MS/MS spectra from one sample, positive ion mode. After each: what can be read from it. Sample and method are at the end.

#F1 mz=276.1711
117.0660 11 C4H9N2O2+
120.0810 22
128.1071 15 C7H14NO+
129.1024 13 C6H13N2O+
130.0500 5
132.1021 22 C6H14NO2+
136.0759 12
145.0610 12
148.0606 6
173.1288 100 C8H17N2O2+
175.1192 12
193.9303 11
201.1236 11
207.1133 6 C11H15N2O2+
211.9410 5
216.1348 5
231.1496 9 C14H19N2O+
234.1348 14
235.1082 14
259.1445 89 C15H19N2O2+
260.1482 8
276.1697 69 precursor
Ion formula C15H22N3O2+; adduct and structure open. Likely class: Carboxylic acids and derivatives. A better scan would help confirm this. (p = 0.95). Retention time: 0.7 min.
Structure candidates for C15H21N3O2 [M+H]+, most likely first: 3-(4-aminobutyl)-6-benzylpiperazine-2,5-dione, NCCCCC1NC(=O)C(Cc2ccccc2)NC1=O, p=35%; other, p=65%

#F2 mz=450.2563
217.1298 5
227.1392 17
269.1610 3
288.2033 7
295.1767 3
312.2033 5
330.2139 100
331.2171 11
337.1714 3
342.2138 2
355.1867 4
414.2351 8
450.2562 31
Not annotated. Retention time: 0.7 min.

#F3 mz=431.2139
102.0551 17 C4H8NO2+
110.0714 18 C5H8N3+
136.0759 14
152.0821 43 C7H10N3O+
165.0549 11 C9H9O3+
182.0815 100 C9H12NO3+
223.1081 26 C11H15N2O3+
247.1081 39
247.1557 19 C13H19N4O+
251.1030 15 C12H15N2O4+
264.0984 14 C14H16O5+•
265.1186 11 C13H17N2O4+
269.1136 78 C12H17N2O5+
269.1613 30 C12H21N4O3+
293.1134 74
293.1610 38 C14H21N4O3+
311.1228 72 C14H19N2O6+
311.1718 92 C14H23N4O4+
347.1245 34
347.1718 31 C17H23N4O4+
377.1826 28 C18H25N4O5+
395.1932 57 C18H27N4O6+
Tentative composition C18H31N4O8+. (p = 0.56). Retention time: 0.7 min.

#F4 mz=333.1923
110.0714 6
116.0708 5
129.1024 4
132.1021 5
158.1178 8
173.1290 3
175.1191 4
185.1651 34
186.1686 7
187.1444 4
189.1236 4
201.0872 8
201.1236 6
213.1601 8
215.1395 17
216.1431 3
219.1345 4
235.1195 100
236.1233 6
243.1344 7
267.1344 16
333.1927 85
Candidate ion formulas, none certain: C17H25N4O3+ (70% of fragment height). The first would be C17H24N4O3 as [M+H]+. Assuming C17H25N4O3+: assigned ions: 235.1195 C11H15N4O2+, 215.1395 C10H19N2O3+, 213.1601 C11H21N2O2+, 201.1236 C9H17N2O3+, 187.1444 C9H19N2O2+, 185.1651 C10H21N2O+, 158.1178 C8H16NO2+, 132.1021 C6H14NO2+, 129.1024 C6H13N2O+, 116.0708 C5H10NO2+, 110.0714 C5H8N3+. Retention time: 0.7 min.

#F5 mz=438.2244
173.1288 88 C8H17N2O2+
189.1236 14 C8H17N2O3+
197.1287 38 C10H17N2O2+
201.1236 63 C9H17N2O3+
215.1394 100 C10H19N2O3+
225.1238 37 C11H17N2O3+
229.1340 23 C14H17N2O+
243.1344 30 C11H19N2O4+
251.1394 17 C13H19N2O3+
257.1288 38 C15H17N2O2+
259.1445 8 C15H19N2O2+
276.1562 9 C11H22N3O5+
279.1344 9 C14H19N2O4+
281.1500 10 C14H21N2O4+
288.1711 9 C16H22N3O2+
299.1606 26 C14H23N2O5+
354.1826 87 C20H24N3O3+
355.1858 12
366.1831 9
384.1933 24 C21H26N3O4+
402.2036 10 C21H28N3O5+
420.2139 10 C21H30N3O6+
Tentative composition C21H32N3O7+. A better scan would help confirm this. (p = 0.73). Retention time: 0.7 min.

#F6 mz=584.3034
241.1550 85 C12H21N2O3+
283.1657 21
285.1813 29
338.2079 45 C17H28N3O4+
367.1871 16 C18H27N2O6+
369.2026 100 C18H29N2O6+
380.2187 64 C19H30N3O5+
385.1976 27 C18H29N2O7+
403.2081 34
404.2399 19
405.2234 45
410.2292 19 C20H32N3O6+
422.2507 28
446.2516 37
464.2613 53
482.2502 16
500.2608 20
512.2606 15
530.2714 30 C25H36N7O6+
548.2820 51 C25H38N7O7+
566.2927 26 C25H40N7O8+
584.3037 35 precursor
Tentative composition C25H42N7O9+. (p = 0.53). Retention time: 0.6 min.

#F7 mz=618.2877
275.1393 95 C15H19N2O3+
317.1502 25 C17H21N2O4+
319.1657 27 C17H23N2O4+
353.1711 17 C17H25N2O6+
355.1663 15
372.1922 50 C22H28O5+•
401.1713 15
403.1868 100
404.1905 14
414.2028 64 C24H30O6+•
419.1817 24
437.1923 37 C21H29N2O8+
439.2074 39 C21H31N2O8+
444.2133 23 C25H32O7+•
456.2350 22 C21H34N3O8+
480.2379 24
498.2445 33 C23H36N3O9+
528.2347 18 C27H34N3O8+
564.2560 22 C27H38N3O10+
582.2661 29 C27H40N3O11+
600.2764 16 C27H42N3O12+
618.2858 18 precursor
C27H44N3O13+; most likely C27H43N3O13 as [M+H]+. No structure assigned. (p = 0.85). Retention time: 0.7 min.

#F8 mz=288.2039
110.0714 2 C5H8N3+
112.0759 6 C6H10NO+
112.0871 2 C5H10N3+
116.0708 2 C5H10NO2+
126.0552 2 C6H8NO2+
128.1072 12 C7H14NO+
132.1020 2 C6H14NO2+
144.1022 6 C7H14NO2+
156.1135 2 C7H14N3O+
157.1087 4 C6H13N4O+
158.0928 2 C6H12N3O2+
175.1192 28 C6H15N4O2+
185.1287 2 C9H17N2O2+
185.1651 13 C10H21N2O+
189.1236 3 C8H17N2O3+
207.1134 2
213.1600 3 C11H21N2O2+
225.1236 2
228.1712 3 C11H22N3O2+
229.1551 7 C11H21N2O3+
271.1769 18 C12H23N4O3+
288.2036 100 precursor
Tentative composition C12H26N5O3+. (p = 0.80). Retention time: 0.7 min.

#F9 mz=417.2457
112.0869 3 C5H10N3+
129.1024 2 C6H13N2O+
140.0820 2 C6H10N3O+
144.1021 2 C7H14NO2+
148.1124 3 C10H14N+
156.0770 2 C6H10N3O2+
157.1087 6 C6H13N4O+
175.1186 3 C6H15N4O2+
185.1649 2 C10H21N2O+
199.1078 2 C9H15N2O3+
227.1035 2
241.1299 5 C10H17N4O3+
243.1346 2 C11H19N2O4+
269.1250 4 C11H17N4O4+
286.1517 9 C11H20N5O4+
287.1354 6 C11H19N4O5+
304.1621 25 C11H22N5O5+
315.1345 3
381.1652 3
399.2365 2 C17H31N6O5+
400.2196 12 C17H30N5O6+
417.2462 100 precursor
C17H33N6O6+; most likely C17H32N6O6 as [M+H]+. No structure assigned. (p = 0.82). Retention time: 0.8 min.

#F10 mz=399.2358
110.0714 3 C5H8N3+
112.0871 2 C5H10N3+
115.0867 2 C5H11N2O+
116.0708 4 C5H10NO2+
120.0810 2
158.0927 16 C6H12N3O2+
166.0535 8 C11H6N2+•
175.1192 14 C6H15N4O2+
197.1286 5 C10H17N2O2+
207.1130 3 C11H15N2O2+
219.0769 3 C11H11N2O3+
225.1237 2 C11H17N2O3+
237.1233 2 C12H17N2O3+
245.1135 4 C10H17N2O5+
279.1327 4 C12H17N5O3+•
311.2076 3 C15H27N4O3+
315.1342 8
339.2032 2 C16H27N4O4+
357.2142 2 C16H29N4O5+
363.1553 2
382.2094 3 C17H28N5O5+
399.2356 100 precursor
C17H31N6O5+; most likely C17H30N6O5 as [M+H]+. No structure assigned. A better scan would help confirm this. (p = 0.91). Retention time: 0.7 min.

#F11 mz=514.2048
116.0707 18 C5H10NO2+
128.1070 29 C7H14NO+
130.0864 19 C6H12NO2+
143.1179 13 C7H15N2O+
150.0585 56 C5H12NO2S+
157.0975 18 C7H13N2O2+
175.1079 44 C7H15N2O3+
183.0766 13 C8H11N2O3+
189.1235 26 C8H17N2O3+
199.1079 42 C9H15N2O3+
201.0871 18 C8H13N2O4+
203.1027 100 C8H15N2O4+
217.1187 44 C9H17N2O4+
227.1029 84 C10H15N2O4+
231.1342 55 C10H19N2O4+
245.1135 63 C10H17N2O5+
251.1062 82
267.1342 43 C13H19N2O4+
289.0860 16 C11H17N2O5S+
290.1169 28 C11H20N3O4S+
332.1264 14
334.1440 15 C13H24N3O5S+
Tentative composition C19H36N3O11S+. (p = 0.53). Retention time: 0.8 min.

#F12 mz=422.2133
128.1071 53 C7H14NO+
130.0500 19 C5H8NO3+
147.0766 100 C5H11N2O3+
195.1494 11 C11H19N2O+
239.1394 22 C12H19N2O3+
241.1550 77 C12H21N2O3+
243.1343 32 C11H19N2O4+
256.1659 10 C12H22N3O3+
260.1609 42 C11H22N3O4+
260.1972 21 C12H26N3O3+
284.1609 13 C13H22N3O4+
285.1450 12 C13H21N2O5+
302.1715 79 C13H24N3O5+
321.1450 17 C16H21N2O5+
338.1722 25 C16H24N3O5+
338.2077 48
339.1557 55 C16H23N2O6+
351.1556 13 C17H23N2O6+
368.1823 10 C17H26N3O6+
369.1664 16 C17H25N2O7+
386.2292 13
387.1765 13 C17H27N2O8+
C17H32N3O9+; most likely C17H31N3O9 as [M+H]+. No structure assigned. (p = 0.89). Retention time: 0.6 min.

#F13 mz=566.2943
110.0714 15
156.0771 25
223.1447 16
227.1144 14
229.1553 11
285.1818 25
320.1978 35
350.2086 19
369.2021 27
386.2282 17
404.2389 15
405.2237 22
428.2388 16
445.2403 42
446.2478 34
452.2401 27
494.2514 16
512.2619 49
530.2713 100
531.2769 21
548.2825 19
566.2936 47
Losses from the precursor: H2O to 548.2825, 3 H2O to 512.2619. Low-mass fragments fit 156.0771 C6H10N3O2+, 110.0714 C5H8N3+. Candidate ion formulas, none certain: C25H40N7O8+ (95% of fragment height). Retention time: 0.7 min.

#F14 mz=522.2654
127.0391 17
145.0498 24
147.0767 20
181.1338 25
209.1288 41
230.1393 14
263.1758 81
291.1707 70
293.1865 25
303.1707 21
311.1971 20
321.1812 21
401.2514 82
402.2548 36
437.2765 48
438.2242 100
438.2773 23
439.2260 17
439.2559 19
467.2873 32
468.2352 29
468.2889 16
Losses from the precursor: 3 H2O to 468.2352. Low-mass fragments fit 147.0767 C5H11N2O3+, 145.0498 C6H9O4+, 127.0391 C6H7O3+. Retention time: 0.7 min.

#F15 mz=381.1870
114.0915 43 C6H12NO+
116.0707 11 C5H10NO2+
118.0863 8 C5H12NO2+
128.1071 52 C7H14NO+
148.0606 4
162.0763 3
173.1287 7 C8H17N2O2+
184.0607 3
197.1286 16 C10H17N2O2+
201.1235 15 C9H17N2O3+
215.1394 20 C10H19N2O3+
219.1342 61 C9H19N2O4+
220.1378 4
225.1236 7
243.1343 44 C11H19N2O4+
244.1379 4
261.1449 100 C11H21N2O5+
262.1484 8
297.1449 69 C14H21N2O5+
298.1483 7
327.1555 10 C15H23N2O6+
345.1661 9 C15H25N2O7+
Tentative composition C15H29N2O9+. (p = 0.79). Retention time: 0.6 min.

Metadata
Organism: Mycobacterium sp. OK889
Mass spectrometer: Q Exactive
Study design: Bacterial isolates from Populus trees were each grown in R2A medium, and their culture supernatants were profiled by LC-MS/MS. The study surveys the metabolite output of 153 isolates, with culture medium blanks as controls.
This injection: method: C18 reverse phase, positive mode, Q Exactive; strain: Mycobacterium sp. OK889; medium: R2A; extract: methanol-water (1:1); material: culture supernatant
Project: Populus trees 153 microbial isolates
